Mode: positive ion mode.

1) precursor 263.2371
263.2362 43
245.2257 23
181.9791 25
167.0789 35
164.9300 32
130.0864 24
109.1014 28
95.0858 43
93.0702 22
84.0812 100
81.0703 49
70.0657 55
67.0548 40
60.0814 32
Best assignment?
By mass alone: 109.1014 C8H13+, 95.0858 C7H11+, 93.0702 C7H9+, 81.0703 C6H9+, 67.0548 C5H7+, 60.0814 C3H10N+. It comes off at 0.2 min.

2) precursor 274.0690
274.0679 19 C9H17KNO6+ precursor
201.9338 7
159.0276 15
134.1175 62 C6H16NO2+
129.1019 7
122.9245 13
112.8958 6
105.1107 6
104.1072 100 C5H14NO+
102.0917 24 C5H12NO+
84.0812 20 C5H10N+
72.0813 8 C4H10N+
70.0657 17 C4H8N+
60.0814 6 C3H10N+
What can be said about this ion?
Best ion formula, uncertain: C9H17KNO6+. Another ion of the same compound would help confirm this. Estimated probability 0.62. It comes off at 0.3 min.

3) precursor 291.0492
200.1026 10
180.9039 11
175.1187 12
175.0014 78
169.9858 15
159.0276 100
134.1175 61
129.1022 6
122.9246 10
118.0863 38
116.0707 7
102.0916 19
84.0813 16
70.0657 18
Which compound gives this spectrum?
By mass alone: 116.0707 C5H10NO2+, 84.0813 C5H10N+, 70.0657 C4H8N+. It comes off at 0.3 min.

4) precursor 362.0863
158.0923 9 C6H12N3O2+
152.0566 79
136.0617 100
129.1022 12 C6H13N2O+
116.0707 6 C5H10NO2+
97.0287 10 C5H5O2+
86.0969 12 C5H12N+
84.0812 28 C5H10N+
84.0448 7 C4H6NO+
81.0340 18 C5H5O+
74.0606 6 C3H8NO+
72.0813 13 C4H10N+
70.0657 30 C4H8N+
60.0451 9 C2H6NO+
Best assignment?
Likely formula C11H16N5O7P ([M+H]+, ion C11H17N5O7P+). Estimated probability 0.94. It comes off at 0.4 min.
Candidates for C11H16N5O7P [M+H]+, with the chance of each: COP(=O)(O)OCC1OC(n2cnc3c(N)ncnc32)C(O)C1O 0.30 | 2'-O-methyladenosine 5'-monophosphate, COC1C(O)C(COP(=O)(O)O)OC1n1cnc2c(N)ncnc21 0.06 | other 0.64

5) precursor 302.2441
244.1731 13
243.1700 100 C12H23N2O3+ loss of C3H9N
175.1190 14
169.9857 15
134.1176 39 C6H16NO2+
130.0865 12 C6H12NO2+
129.1023 24 C6H13N2O+
127.0867 12 C6H11N2O+
112.8960 13
102.0917 14 C5H12NO+
84.0812 87 C5H10N+
72.0814 20 C4H10N+
70.0657 64 C4H8N+
60.0815 16 C3H10N+
What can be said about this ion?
Best ion formula, uncertain: C15H32N3O3+. Estimated probability 0.78. It comes off at 0.3 min.

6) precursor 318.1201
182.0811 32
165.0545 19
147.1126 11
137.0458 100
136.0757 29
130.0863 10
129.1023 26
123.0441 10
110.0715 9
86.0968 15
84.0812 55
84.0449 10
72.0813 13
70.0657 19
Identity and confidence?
By mass alone: 147.1126 C6H15N2O2+, 86.0968 C5H12N+, 84.0812 C5H10N+, 84.0449 C4H6NO+, 72.0813 C4H10N+, 70.0657 C4H8N+. Formula candidates: C14H16N5O4+ (score 0.32, explains 100%). It comes off at 0.4 min.

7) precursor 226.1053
226.1033 12 C9H17NNaO4+ precursor
206.1024 5
196.8567 8
188.0920 4
168.9635 8
168.0350 6
167.0313 100 C6H8NaO4+ loss of C3H9N
166.0472 3
130.0864 3
112.0503 10
107.0106 7 C4H4NaO2+
104.9927 4
84.0813 12 C5H10N+
74.0608 4
What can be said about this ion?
[M+Na]+ of C9H17NO4; best candidate, uncertain: Acetylcarnitine, CC(=O)OC(CC(=O)O)C[N+](C)(C)C. Estimated probability 0.51. It comes off at 0.3 min.
Candidates for C9H18NO4 [M+Na]+, with the chance of each: Acetylcarnitine, CC(=O)OC(CC(=O)O)C[N+](C)(C)C 0.51 | other 0.49

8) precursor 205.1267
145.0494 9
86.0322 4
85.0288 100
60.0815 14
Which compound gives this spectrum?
Ion formula C9H18NO4+; adduct and structure open. Class: Carboxylic acids and derivatives. The selected precursor is its M+1 isotope peak. Estimated probability 0.98. It comes off at 0.4 min.

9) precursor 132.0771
132.0768 52 C4H10N3O2+ precursor
102.0917 58
91.0586 3
90.0553 100 C3H8NO2+ loss of CH2N2
87.0557 4 C3H7N2O+ loss of CH3NO
Identity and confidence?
[M+H]+ of C4H9N3O2, probably Creatine, CN(CC(=O)O)C(=N)N. Class: Carboxylic acids and derivatives. Estimated probability 0.73. It comes off at 0.3 min.
Candidates for C4H9N3O2 [M+H]+, with the chance of each: Creatine, CN(CC(=O)O)C(=N)N 0.73 | 2-carbamimidamidopropanoic acid, CC(NC(=N)N)C(=O)O 0.04 | other 0.23

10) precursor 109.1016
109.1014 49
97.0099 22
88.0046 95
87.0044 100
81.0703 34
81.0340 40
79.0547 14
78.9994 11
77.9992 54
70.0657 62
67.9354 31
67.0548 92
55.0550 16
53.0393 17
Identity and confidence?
Neutral losses: C2H4 to 81.0703, C3H6 to 67.0548, C4H8 to 53.0393. By mass alone: 81.0703 C6H9+, 79.0547 C6H7+, 67.0548 C5H7+, 55.0550 C4H7+, 53.0393 C4H5+. It comes off at 0.2 min.

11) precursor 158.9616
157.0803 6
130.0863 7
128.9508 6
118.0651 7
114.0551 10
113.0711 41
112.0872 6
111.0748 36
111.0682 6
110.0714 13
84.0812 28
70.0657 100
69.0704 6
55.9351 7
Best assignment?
Unknown. It comes off at 0.2 min.

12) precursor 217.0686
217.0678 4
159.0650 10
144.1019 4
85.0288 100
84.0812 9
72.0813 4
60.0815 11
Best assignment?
No annotation. It comes off at 0.3 min.

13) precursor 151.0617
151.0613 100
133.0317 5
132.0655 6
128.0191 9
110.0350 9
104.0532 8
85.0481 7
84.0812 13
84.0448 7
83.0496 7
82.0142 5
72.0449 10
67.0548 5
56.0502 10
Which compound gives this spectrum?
Best ion formula, uncertain: C6H7N4O+. It comes off at 0.2 min.

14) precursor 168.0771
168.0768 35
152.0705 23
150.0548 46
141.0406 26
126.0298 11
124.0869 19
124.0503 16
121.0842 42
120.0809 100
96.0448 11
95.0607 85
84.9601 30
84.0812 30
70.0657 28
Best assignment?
Best ion formula, uncertain: C7H10N3O2+. It comes off at 0.4 min.

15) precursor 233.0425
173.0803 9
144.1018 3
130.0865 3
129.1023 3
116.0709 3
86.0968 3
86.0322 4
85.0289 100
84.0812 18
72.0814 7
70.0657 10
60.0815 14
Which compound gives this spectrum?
By mass alone: 85.0289 C4H5O2+, 84.0812 C5H10N+, 72.0814 C4H10N+, 70.0657 C4H8N+. It comes off at 0.3 min.

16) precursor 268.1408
152.0566 5 C5H6N5O+
138.0500 4
137.0458 100 C5H5N4O+
136.0618 15 C5H6N5+
132.1020 7 C6H14NO2+
110.0715 5 C5H8N3+
86.0969 11 C5H12N+
84.0813 9 C5H10N+
Best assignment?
Likely formula C11H17N5O3 ([M+H]+, ion C11H18N5O3+). Class: Carboxylic acids and derivatives. Estimated probability 0.89. It comes off at 0.4 min.

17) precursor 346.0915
337.6893 5
244.1654 5
147.1127 27
136.0618 90
130.0863 23 C6H12NO2+
129.1023 35 C6H13N2O+
122.0714 12 C6H8N3+
86.0968 7 C5H12N+
84.0812 100 C5H10N+
84.0448 8 C4H6NO+
81.0340 21 C5H5O+
74.0606 10 C3H8NO+
72.0813 27 C4H10N+
70.0657 45 C4H8N+
What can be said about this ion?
Likely formula C11H16N5O6P ([M+H]+, ion C11H17N5O6P+). A better scan would help confirm this. Estimated probability 0.88. It comes off at 0.3 min.
Candidates for C11H16N5O6P [M+H]+, with the chance of each: COP(=O)(O)OCC1OC(n2cnc3c(N)ncnc32)CC1O 0.11 | COC1CC(n2cnc3c(N)ncnc32)OC1COP(=O)(O)O 0.10 | other 0.79

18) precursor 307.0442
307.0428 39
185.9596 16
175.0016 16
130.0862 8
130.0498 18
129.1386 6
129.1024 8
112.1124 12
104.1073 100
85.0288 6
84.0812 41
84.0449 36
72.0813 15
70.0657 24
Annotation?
Neutral losses: C5H8O4 to 175.0016. By mass alone: 130.0498 C5H8NO3+, 104.1073 C5H14NO+, 85.0288 C4H5O2+, 84.0812 C5H10N+, 84.0449 C4H6NO+, 72.0813 C4H10N+, 70.0657 C4H8N+. It comes off at 0.4 min.

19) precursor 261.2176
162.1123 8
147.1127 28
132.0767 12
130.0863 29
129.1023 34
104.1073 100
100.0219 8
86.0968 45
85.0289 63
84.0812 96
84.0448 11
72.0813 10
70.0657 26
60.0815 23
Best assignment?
By mass alone: 147.1127 C6H15N2O2+, 104.1073 C5H14NO+, 86.0968 C5H12N+, 84.0812 C5H10N+, 72.0813 C4H10N+, 70.0657 C4H8N+, 60.0815 C3H10N+. Formula candidates: C13H29N2O3+ (score 0.43, explains 90%). It comes off at 0.3 min.

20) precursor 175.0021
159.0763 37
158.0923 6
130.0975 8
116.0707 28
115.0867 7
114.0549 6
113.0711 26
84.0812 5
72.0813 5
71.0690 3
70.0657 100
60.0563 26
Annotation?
Unknown. It comes off at 0.4 min.

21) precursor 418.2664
418.2651 63 C18H36N5O6+ precursor
248.1601 15 C10H22N3O4+
175.1188 7 C6H15N4O2+
171.1126 7 C8H15N2O2+
147.1127 19 C6H15N2O2+
143.1179 19 C7H15N2O+
130.0864 19 C6H12NO2+
129.1023 49 C6H13N2O+
86.0969 13 C5H12N+
84.0812 100 C5H10N+
84.0449 8 C4H6NO+
74.0606 10 C3H8NO+
72.0813 44 C4H10N+
70.0657 25 C4H8N+
Which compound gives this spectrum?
Best ion formula, uncertain: C18H36N5O6+. Estimated probability 0.59. It comes off at 0.4 min.

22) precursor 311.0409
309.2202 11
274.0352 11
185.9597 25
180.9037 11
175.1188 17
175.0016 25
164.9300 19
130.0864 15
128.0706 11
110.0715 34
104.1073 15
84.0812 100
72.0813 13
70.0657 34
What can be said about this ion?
By mass alone: 110.0715 C5H8N3+, 104.1073 C5H14NO+, 84.0812 C5H10N+, 72.0813 C4H10N+, 70.0657 C4H8N+. It comes off at 0.3 min.

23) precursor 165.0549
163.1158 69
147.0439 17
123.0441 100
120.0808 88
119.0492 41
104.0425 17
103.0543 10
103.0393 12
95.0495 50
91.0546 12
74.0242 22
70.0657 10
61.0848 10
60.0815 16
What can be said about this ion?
Neutral losses: H2O to 147.0439, C2H2O to 123.0441, CH2O2 to 119.0492, C2H2O3 to 91.0546. By mass alone: 103.0543 C8H7+, 95.0495 C6H7O+, 91.0546 C7H7+, 60.0815 C3H10N+. It comes off at 0.4 min.

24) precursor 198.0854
198.0850 100 C6H13N3NaO3+ precursor
181.0582 30 C6H10N2NaO3+ loss of NH3
180.0748 3 C6H11N3NaO2+ loss of H2O
179.0903 11
155.0791 12 C5H12N2NaO2+ loss of HNCO
153.0632 49 C5H10N2NaO2+ loss of CH3NO
140.9947 33
138.0524 48 C5H9NNaO2+ loss of CH4N2O
137.0688 4 C5H10N2NaO+ loss of CH3NO2
137.0458 7
84.0810 3 C5H10N+
78.9561 3
70.0656 7 C4H8N+
62.0607 4 C2H8NO+
Best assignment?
[M+Na]+ of C6H13N3O3, probably Citrulline, NC(=O)NCCCC(N)C(=O)O. Class: Carboxylic acids and derivatives. Estimated probability 0.84. It comes off at 0.3 min.
Candidates for C6H13N3O3 [M+Na]+, with the chance of each: Citrulline, NC(=O)NCCCC(N)C(=O)O 0.84 | other 0.16

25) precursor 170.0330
170.0323 59 C4H9KN3O2+ precursor
154.0189 4
152.0701 27
152.0220 100 C4H7KN3O+ loss of H2O
151.0479 7
134.0595 12
124.0869 9
109.0759 4
95.0605 7
70.0657 4 C4H8N+ loss of HKN2O2
Best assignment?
[M+K]+ of C4H9N3O2; best candidate, uncertain: Creatine, CN(CC(=O)O)C(=N)N. Class: Carboxylic acids and derivatives. Another ion of the same compound would help confirm this. Estimated probability 0.68. It comes off at 0.3 min.

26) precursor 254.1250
137.0457 100 C5H5N4O+
130.0862 13 C6H12NO2+
129.1022 13 C6H13N2O+
126.0549 18 C6H8NO2+
126.0220 8
124.0393 22 C6H6NO2+
118.0863 9 C5H12NO2+
110.0714 22 C5H8N3+
86.0968 7 C5H12N+
84.0812 85 C5H10N+
84.0449 9 C4H6NO+
72.0813 21 C4H10N+
70.0657 27 C4H8N+
56.0502 6 C3H6N+
Identity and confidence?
[M+NH4]+ of C10H12N4O3; best candidate, uncertain: Didanosine, O=c1nc[nH]c2c1ncn2C1CCC(CO)O1. Estimated probability 0.64. It comes off at 0.4 min.
Candidates for C10H12N4O3 [M+NH4]+, with the chance of each: Didanosine, O=c1nc[nH]c2c1ncn2C1CCC(CO)O1 0.64 | other 0.36

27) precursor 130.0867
90.0553 100 C3H8NO2+ loss of C3H4
87.0557 4
84.0812 13 C5H10N+ loss of CH2O2
84.0448 9 C4H6NO+ loss of C2H6O
Which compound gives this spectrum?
Likely formula C6H11NO2 ([M+H]+, ion C6H12NO2+). Class: Carboxylic acids and derivatives. Estimated probability 0.87. It comes off at 0.2 min.

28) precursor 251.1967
209.0089 4
135.1211 6
134.1175 100 C6H16NO2+
134.0325 12
114.8932 3
104.1073 5 C5H14NO+
102.0917 30 C5H12NO+
87.0329 5
86.0322 5
85.0289 13 C4H5O2+
84.0813 8 C5H10N+
72.0813 3
70.0657 4 C4H8N+
60.0815 3
Best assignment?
Ion formula C11H27N2O4+; adduct and structure open. Class: Carboxylic acids and derivatives. A better scan would help confirm this. Estimated probability 0.94. It comes off at 0.3 min.
Candidates for C11H23NO4 [M+NH4]+, with the chance of each: tert-butyl N,N-bis(2-methoxyethyl)carbamate, COCCN(CCOC)C(=O)OC(C)(C)C 0.25 | other 0.75

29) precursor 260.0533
260.0515 8 C6H15NO8P+ precursor
258.0939 7
201.9333 8
200.9116 6
129.1022 6
124.9997 7 C2H6O4P+
122.9245 6
112.8959 6
104.1072 100 C5H14NO+
86.0968 13 C5H12N+
85.0288 9 C4H5O2+
84.0812 17 C5H10N+
70.0657 5 C4H8N+
60.0814 9 C3H10N+
What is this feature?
Best ion formula, uncertain: C6H15NO8P+. This spectrum alone may not be enough to confirm it. Estimated probability 0.61. It comes off at 0.3 min.
Candidates for C6H14NO8P [M+H]+, with the chance of each: glycero-3-phosphoserine, NC(COP(=O)(O)OCC(O)CO)C(=O)O 0.39 | other 0.61

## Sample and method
Organism or sample type: Mus musculus
MS platform: Q Exactive Plus
Preparation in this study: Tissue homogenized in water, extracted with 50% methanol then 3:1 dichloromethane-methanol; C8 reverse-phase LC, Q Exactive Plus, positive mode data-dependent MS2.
Intestine segment position: A
Health: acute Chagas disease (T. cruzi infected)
Treatment: carnitine
Material: large intestine tissue
Time: 10 days of treatment
Title: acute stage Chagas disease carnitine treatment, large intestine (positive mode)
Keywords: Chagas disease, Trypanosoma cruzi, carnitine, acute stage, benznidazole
